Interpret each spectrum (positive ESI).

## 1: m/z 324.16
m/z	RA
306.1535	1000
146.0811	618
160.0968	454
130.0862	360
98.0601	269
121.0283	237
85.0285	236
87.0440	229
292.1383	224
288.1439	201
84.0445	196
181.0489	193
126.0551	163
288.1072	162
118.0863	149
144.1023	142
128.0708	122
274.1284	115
Fragments with one fitting formula: 146.0811 C6H12NO3+, 144.1023 C7H14NO2+, 128.0708 C6H10NO2+, 126.0551 C6H8NO2+, 118.0863 C5H12NO2+, 98.0601 C5H8NO+, 87.0440 C4H7O2+, 85.0285 C4H5O2+, 84.0445 C4H6NO+. No confident formula. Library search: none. Elutes at 0.9 min.

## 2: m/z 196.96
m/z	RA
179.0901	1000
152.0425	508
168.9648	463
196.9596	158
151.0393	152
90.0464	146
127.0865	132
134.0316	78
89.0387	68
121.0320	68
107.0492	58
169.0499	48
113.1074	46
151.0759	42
No confident formula. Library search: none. Elutes at 0.9 min.

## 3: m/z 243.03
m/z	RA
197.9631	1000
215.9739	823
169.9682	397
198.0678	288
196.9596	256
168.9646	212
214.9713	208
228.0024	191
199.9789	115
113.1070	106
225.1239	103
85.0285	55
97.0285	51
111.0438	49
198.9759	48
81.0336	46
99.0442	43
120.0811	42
Reads as inorganic or metal-containing ion. Elutes at 0.9 min.

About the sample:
Source given for the study: environmental samples
Acquired on: Q Exactive
Preparation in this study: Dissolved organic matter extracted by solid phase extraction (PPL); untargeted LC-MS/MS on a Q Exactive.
Setting: coral reef incubation experiment
Material: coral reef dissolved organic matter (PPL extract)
Extract: solid phase extraction PPL
Data set: Coral reef DOM - REACTOME Hawaii 2017
